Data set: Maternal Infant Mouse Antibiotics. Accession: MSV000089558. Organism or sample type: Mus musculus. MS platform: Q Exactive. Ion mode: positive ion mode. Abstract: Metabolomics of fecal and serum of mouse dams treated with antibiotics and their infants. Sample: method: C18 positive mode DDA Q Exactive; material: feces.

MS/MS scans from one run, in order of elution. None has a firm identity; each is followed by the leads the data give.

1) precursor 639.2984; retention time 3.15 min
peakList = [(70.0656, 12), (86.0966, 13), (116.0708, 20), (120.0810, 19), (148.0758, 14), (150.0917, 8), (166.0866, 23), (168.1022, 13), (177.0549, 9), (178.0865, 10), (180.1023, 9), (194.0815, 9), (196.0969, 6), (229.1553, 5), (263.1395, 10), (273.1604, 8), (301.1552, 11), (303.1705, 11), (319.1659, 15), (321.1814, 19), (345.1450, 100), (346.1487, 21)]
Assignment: Small ions: 168.1022 C9H14NO2+, 166.0866 C9H12NO2+, 150.0917 C9H12NO+, 120.0810 C8H10N+, 116.0708 C5H10NO2+, 86.0966 C5H12N+, 70.0656 C4H8N+.

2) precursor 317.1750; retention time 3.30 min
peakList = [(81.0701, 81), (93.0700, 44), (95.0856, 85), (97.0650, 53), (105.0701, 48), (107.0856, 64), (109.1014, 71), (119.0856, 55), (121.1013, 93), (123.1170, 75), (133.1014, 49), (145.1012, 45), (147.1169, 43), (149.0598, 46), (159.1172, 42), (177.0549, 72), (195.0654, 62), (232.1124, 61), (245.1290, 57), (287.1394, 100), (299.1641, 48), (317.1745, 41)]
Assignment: Likely formula C19H24O4 ([M+H]+, ion C19H25O4+).
Ranked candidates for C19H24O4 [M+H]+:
  CC1=CC2c3c(O)cc(CCC(=O)O)cc3OC(C)(C)C2CC1, p=24%
  something else, p=76%
Peak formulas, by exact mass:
  81.0701 = C6H9+
  93.0700 = C7H9+
  95.0856 = C7H11+
  97.0650 = C6H9O+
  105.0701 = C8H9+
  107.0856 = C8H11+
  109.1014 = C8H13+
  119.0856 = C9H11+
  123.1170 = C9H15+
  145.1012 = C11H13+
  147.1169 = C11H15+
  149.0598 = C9H9O2+
  159.1172 = C12H15+
  177.0549 = C10H9O3+
  195.0654 = C10H11O4+
  299.1641 = C19H23O3+ (loss of H2O)
  317.1745 = C19H25O4+ precursor

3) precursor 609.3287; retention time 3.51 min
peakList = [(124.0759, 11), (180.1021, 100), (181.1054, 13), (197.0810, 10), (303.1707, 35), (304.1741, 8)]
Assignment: Tentative composition C33H45N4O7+. Class: Tetrapyrroles and derivatives.
Peak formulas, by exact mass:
  124.0759 = C7H10NO+
  180.1021 = C10H14NO2+
  197.0810 = C10H13O4+
  303.1707 = C17H23N2O3+

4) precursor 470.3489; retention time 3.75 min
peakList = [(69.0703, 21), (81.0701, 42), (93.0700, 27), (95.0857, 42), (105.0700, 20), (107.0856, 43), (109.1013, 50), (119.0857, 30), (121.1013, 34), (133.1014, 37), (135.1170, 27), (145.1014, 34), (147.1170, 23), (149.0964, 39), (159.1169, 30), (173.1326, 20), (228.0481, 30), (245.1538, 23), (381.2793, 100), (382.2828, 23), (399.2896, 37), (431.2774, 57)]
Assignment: Small ions: 173.1326 C13H17+, 159.1169 C12H15+, 149.0964 C10H13O+, 147.1170 C11H15+, 145.1014 C11H13+, 119.0857 C9H11+, 109.1013 C8H13+, 107.0856 C8H11+, 105.0700 C8H9+, 95.0857 C7H11+, 93.0700 C7H9+, 81.0701 C6H9+, 69.0703 C5H9+.

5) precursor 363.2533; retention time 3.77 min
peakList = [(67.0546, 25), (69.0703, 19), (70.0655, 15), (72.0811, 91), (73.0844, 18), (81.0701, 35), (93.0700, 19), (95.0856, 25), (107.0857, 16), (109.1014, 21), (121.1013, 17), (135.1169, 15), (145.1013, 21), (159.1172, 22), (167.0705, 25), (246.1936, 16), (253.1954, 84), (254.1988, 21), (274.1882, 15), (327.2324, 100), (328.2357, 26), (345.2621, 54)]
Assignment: Precursor loses 2 H2O to 327.2324. Small ions: 159.1172 C12H15+, 145.1013 C11H13+, 109.1014 C8H13+, 107.0857 C8H11+, 95.0856 C7H11+, 93.0700 C7H9+, 81.0701 C6H9+, 72.0811 C4H10N+, 70.0655 C4H8N+, 69.0703 C5H9+, 67.0546 C5H7+.

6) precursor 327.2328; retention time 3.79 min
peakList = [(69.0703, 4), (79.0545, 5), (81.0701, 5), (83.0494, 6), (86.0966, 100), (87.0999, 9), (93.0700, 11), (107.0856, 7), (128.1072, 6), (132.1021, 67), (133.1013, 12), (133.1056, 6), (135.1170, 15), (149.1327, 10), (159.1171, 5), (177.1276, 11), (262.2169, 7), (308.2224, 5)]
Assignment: Small ions: 159.1171 C12H15+, 149.1327 C11H17+, 107.0856 C8H11+, 93.0700 C7H9+, 86.0966 C5H12N+, 83.0494 C5H7O+, 81.0701 C6H9+.

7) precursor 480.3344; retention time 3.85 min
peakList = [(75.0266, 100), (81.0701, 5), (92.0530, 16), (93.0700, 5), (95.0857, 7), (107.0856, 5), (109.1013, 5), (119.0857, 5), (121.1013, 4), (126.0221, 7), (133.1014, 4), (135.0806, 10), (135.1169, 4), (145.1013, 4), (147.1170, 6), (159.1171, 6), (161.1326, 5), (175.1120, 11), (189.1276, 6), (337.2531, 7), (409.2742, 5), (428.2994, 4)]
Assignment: Small ions: 161.1326 C12H17+, 159.1171 C12H15+, 147.1170 C11H15+, 135.0806 C9H11O+, 109.1013 C8H13+, 107.0856 C8H11+, 95.0857 C7H11+, 81.0701 C6H9+.

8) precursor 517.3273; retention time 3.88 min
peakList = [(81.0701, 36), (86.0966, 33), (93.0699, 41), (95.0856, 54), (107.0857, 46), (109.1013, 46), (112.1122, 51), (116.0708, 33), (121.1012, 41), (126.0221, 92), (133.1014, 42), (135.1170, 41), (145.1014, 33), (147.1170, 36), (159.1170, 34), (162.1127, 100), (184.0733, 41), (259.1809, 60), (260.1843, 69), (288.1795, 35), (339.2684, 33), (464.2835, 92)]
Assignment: Small ions: 162.1127 C7H16NO3+, 159.1170 C12H15+, 147.1170 C11H15+, 145.1014 C11H13+, 116.0708 C5H10NO2+, 112.1122 C7H14N+, 109.1013 C8H13+, 107.0857 C8H11+, 95.0856 C7H11+, 93.0699 C7H9+, 86.0966 C5H12N+, 81.0701 C6H9+.

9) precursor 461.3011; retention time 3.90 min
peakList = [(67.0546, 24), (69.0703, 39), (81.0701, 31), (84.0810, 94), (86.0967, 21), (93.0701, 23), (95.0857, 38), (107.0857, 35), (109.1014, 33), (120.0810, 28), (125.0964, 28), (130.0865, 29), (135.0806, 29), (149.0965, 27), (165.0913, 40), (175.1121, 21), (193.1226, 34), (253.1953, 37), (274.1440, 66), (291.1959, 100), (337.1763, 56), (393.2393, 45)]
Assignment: The ion is C26H41N2O5+. A better scan would help confirm this.
Peak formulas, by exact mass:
  67.0546 = C5H7+
  69.0703 = C5H9+
  81.0701 = C6H9+
  84.0810 = C5H10N+
  86.0967 = C5H12N+
  93.0701 = C7H9+
  95.0857 = C7H11+
  107.0857 = C8H11+
  109.1014 = C8H13+
  120.0810 = C8H10N+
  125.0964 = C8H13O+
  130.0865 = C6H12NO2+
  135.0806 = C9H11O+
  149.0965 = C10H13O+
  165.0913 = C10H13O2+
  175.1121 = C12H15O+
  193.1226 = C12H17O2+
  253.1953 = C19H25+
  274.1440 = C16H20NO3+
  291.1959 = C18H27O3+
  337.1763 = C17H25N2O5+
  393.2393 = C21H33N2O5+ (loss of C5H8)

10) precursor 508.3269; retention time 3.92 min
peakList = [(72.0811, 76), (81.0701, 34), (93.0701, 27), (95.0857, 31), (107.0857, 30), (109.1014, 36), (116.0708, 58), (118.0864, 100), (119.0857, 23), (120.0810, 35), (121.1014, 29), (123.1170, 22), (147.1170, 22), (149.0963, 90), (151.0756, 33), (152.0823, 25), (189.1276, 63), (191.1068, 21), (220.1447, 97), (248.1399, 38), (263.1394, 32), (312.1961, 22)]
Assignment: The ion is C28H46NO7+. A better scan would help confirm this.
Peak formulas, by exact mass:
  72.0811 = C4H10N+
  81.0701 = C6H9+
  93.0701 = C7H9+
  95.0857 = C7H11+
  107.0857 = C8H11+
  109.1014 = C8H13+
  116.0708 = C5H10NO2+
  118.0864 = C5H12NO2+
  119.0857 = C9H11+
  120.0810 = C8H10N+
  123.1170 = C9H15+
  147.1170 = C11H15+
  149.0963 = C10H13O+
  151.0756 = C9H11O2+
  189.1276 = C13H17O+
  191.1068 = C12H15O2+

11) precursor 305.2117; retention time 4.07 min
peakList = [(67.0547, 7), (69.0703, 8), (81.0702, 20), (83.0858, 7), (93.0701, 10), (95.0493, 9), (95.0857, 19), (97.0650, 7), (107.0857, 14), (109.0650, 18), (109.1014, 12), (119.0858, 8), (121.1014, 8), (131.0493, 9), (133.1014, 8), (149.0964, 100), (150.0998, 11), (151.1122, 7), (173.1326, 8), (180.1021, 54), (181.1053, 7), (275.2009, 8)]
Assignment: The ion is C19H29O3+. A better scan would help confirm this.
Peak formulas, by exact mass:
  67.0547 = C5H7+
  69.0703 = C5H9+
  81.0702 = C6H9+
  83.0858 = C6H11+
  93.0701 = C7H9+
  95.0493 = C6H7O+
  95.0857 = C7H11+
  97.0650 = C6H9O+
  107.0857 = C8H11+
  109.0650 = C7H9O+
  109.1014 = C8H13+
  119.0858 = C9H11+
  131.0493 = C9H7O+
  149.0964 = C10H13O+
  151.1122 = C10H15O+
  173.1326 = C13H17+
  275.2009 = C18H27O2+ (loss of CH2O)

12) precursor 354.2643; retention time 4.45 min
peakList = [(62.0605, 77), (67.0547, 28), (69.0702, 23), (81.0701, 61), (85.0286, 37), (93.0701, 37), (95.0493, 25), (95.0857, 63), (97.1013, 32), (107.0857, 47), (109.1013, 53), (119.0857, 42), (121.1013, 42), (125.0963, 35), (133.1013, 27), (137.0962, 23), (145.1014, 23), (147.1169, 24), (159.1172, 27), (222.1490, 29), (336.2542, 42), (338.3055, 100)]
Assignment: Likely formula C20H35NO4 ([M+H]+, ion C20H36NO4+).
Peak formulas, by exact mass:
  62.0605 = C2H8NO+
  67.0547 = C5H7+
  69.0702 = C5H9+
  81.0701 = C6H9+
  85.0286 = C4H5O2+
  93.0701 = C7H9+
  95.0493 = C6H7O+
  95.0857 = C7H11+
  97.1013 = C7H13+
  107.0857 = C8H11+
  109.1013 = C8H13+
  119.0857 = C9H11+
  125.0963 = C8H13O+
  137.0962 = C9H13O+
  145.1014 = C11H13+
  147.1169 = C11H15+
  159.1172 = C12H15+
  222.1490 = C13H20NO2+
  336.2542 = C20H34NO3+ (loss of H2O)

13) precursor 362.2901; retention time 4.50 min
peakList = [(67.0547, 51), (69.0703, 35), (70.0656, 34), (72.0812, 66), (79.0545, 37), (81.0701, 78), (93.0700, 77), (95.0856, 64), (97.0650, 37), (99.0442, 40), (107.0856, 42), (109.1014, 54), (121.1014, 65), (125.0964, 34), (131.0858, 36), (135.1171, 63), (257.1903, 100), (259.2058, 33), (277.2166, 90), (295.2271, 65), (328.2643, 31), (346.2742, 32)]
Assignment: Tentative composition C19H40NO5+. A better scan would help confirm this.
Peak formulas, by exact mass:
  67.0547 = C5H7+
  69.0703 = C5H9+
  79.0545 = C6H7+
  81.0701 = C6H9+
  93.0700 = C7H9+
  95.0856 = C7H11+
  97.0650 = C6H9O+
  99.0442 = C5H7O2+
  107.0856 = C8H11+
  109.1014 = C8H13+
  125.0964 = C8H13O+
  131.0858 = C10H11+
  259.2058 = C18H27O+
  277.2166 = C18H29O2+ (loss of CH11NO3)
  295.2271 = C18H31O3+ (loss of CH9NO2)

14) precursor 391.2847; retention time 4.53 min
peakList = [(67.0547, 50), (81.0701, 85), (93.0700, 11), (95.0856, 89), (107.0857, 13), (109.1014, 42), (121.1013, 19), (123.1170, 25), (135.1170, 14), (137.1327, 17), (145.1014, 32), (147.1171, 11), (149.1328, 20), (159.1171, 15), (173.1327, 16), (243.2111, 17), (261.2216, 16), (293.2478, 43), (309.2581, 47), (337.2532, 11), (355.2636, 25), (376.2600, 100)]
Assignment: The ion is C24H39O4+.
Ranked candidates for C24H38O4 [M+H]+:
  3a,7k-chenodeoxy-cholic-acid, CC(CCC(=O)O)C1CCC2C3C(=O)CC4CC(O)CCC4(C)C3CCC12C, p=8%
  3beta-Hydroxy-11-oxo-5beta-cholan-24-oic Acid, CC(CCC(=O)O)C1CCC2C3CCC4CC(O)CCC4(C)C3C(=O)CC12C, p=5%
  CC(CCC(=O)O)C1CCC2C3CC(=O)C4CC(O)CCC4(C)C3CCC12C, p=5%
  something else, p=82%
Peak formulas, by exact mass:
  67.0547 = C5H7+
  81.0701 = C6H9+
  93.0700 = C7H9+
  95.0856 = C7H11+
  107.0857 = C8H11+
  109.1014 = C8H13+
  123.1170 = C9H15+
  137.1327 = C10H17+
  145.1014 = C11H13+
  147.1171 = C11H15+
  149.1328 = C11H17+
  159.1171 = C12H15+
  173.1327 = C13H17+
  243.2111 = C18H27+
  261.2216 = C18H29O+
  293.2478 = C19H33O2+ (loss of C5H6O2)
  309.2581 = C23H33+ (loss of CH6O4)
  337.2532 = C24H33O+ (loss of 3 H2O)
  355.2636 = C24H35O2+ (loss of 2 H2O)

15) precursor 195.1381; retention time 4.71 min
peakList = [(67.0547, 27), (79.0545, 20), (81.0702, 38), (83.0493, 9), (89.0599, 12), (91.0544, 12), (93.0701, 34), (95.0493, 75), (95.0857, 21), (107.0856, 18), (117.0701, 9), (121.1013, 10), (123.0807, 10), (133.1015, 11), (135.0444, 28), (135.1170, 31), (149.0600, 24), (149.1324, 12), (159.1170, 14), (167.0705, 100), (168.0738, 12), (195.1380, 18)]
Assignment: The ion is C12H19O2+.
Peak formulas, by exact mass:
  67.0547 = C5H7+
  79.0545 = C6H7+
  81.0702 = C6H9+
  83.0493 = C5H7O+
  91.0544 = C7H7+
  93.0701 = C7H9+
  95.0493 = C6H7O+
  95.0857 = C7H11+
  107.0856 = C8H11+ (loss of C4H8O2)
  117.0701 = C9H9+ (loss of C3H10O2)
  123.0807 = C8H11O+ (loss of C4H8O)
  149.1324 = C11H17+ (loss of CH2O2)
  159.1170 = C12H15+ (loss of 2 H2O)
  195.1380 = C12H19O2+ precursor
